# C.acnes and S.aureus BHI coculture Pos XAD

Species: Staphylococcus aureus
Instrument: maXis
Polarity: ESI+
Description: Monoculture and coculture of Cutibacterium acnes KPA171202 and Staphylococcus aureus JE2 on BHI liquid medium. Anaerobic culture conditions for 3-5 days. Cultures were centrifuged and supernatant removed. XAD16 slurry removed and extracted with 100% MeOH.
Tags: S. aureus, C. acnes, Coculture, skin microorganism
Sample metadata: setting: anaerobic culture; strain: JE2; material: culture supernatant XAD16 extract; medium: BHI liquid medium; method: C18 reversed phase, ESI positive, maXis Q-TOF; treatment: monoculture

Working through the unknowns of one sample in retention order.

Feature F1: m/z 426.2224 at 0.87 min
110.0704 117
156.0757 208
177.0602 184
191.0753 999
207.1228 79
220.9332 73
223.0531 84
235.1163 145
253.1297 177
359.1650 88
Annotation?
By mass alone: 156.0757 C6H10N3O2+, 110.0704 C5H8N3+. Formula: undetermined. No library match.

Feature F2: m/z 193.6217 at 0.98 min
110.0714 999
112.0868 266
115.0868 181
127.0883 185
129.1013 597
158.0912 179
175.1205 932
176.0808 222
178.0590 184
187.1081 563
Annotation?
Formula: undetermined. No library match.

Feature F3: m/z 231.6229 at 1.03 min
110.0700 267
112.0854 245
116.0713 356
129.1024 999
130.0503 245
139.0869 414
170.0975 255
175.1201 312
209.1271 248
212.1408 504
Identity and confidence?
Formula: undetermined. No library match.

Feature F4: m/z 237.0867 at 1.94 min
110.0701 34
118.0656 52 C8H8N+
128.0491 167 C9H6N+
129.1025 58
136.0739 58
146.0589 999 C9H8NO+
147.0637 117
148.0660 32
170.0616 28
181.1002 30
What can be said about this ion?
Ion C11H13N2O4+, likely [M+H]+ of C11H12N2O4; structure open. (p = 0.71).
Chance of each structure for C11H12N2O4 [M+H]+: 3-(3-hydroxy-2-oxo-2,3-dihydro-1H-indol-3-yl)-alanine, NC(CC1(O)C(=O)Nc2ccccc21)C(=O)O (0.21); Formylkynurenine, NC(CC(=O)c1ccccc1NC=O)C(=O)O (0.11); not listed (0.68)

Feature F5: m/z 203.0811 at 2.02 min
103.0519 81
110.0712 127
120.0810 146 C8H10N+
130.0646 999 C9H8N+
130.0947 108
131.0651 152
140.0492 85 C10H6N+
157.0752 515 C10H9N2+
158.0826 98
203.0790 151 precursor
What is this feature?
Ion C11H11N2O2+, likely [M+H]+ of C11H10N2O2; structure open. (p = 0.86).
Chance of each structure for C11H10N2O2 [M+H]+: Imino-tryptophan, N=C(Cc1c[nH]c2ccccc12)C(=O)O (0.09); 2-(1H-1,4-benzodiazepin-3-yl)acetic acid, O=C(O)CC1=CNc2ccccc2C=N1 (0.03); not listed (0.88)

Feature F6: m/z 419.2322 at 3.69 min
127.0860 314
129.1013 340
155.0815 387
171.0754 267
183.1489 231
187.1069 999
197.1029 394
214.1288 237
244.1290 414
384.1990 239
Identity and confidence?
By mass alone: 171.0754 C7H11N2O3+. Formula: undetermined. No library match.

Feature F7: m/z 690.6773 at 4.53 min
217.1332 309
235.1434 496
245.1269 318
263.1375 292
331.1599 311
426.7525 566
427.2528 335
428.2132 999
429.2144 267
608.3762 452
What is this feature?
Formula: undetermined. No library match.

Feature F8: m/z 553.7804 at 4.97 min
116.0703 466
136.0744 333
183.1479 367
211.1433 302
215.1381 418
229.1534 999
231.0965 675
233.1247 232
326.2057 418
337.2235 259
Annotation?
By mass alone: 116.0703 C5H10NO2+. Formula: undetermined. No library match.
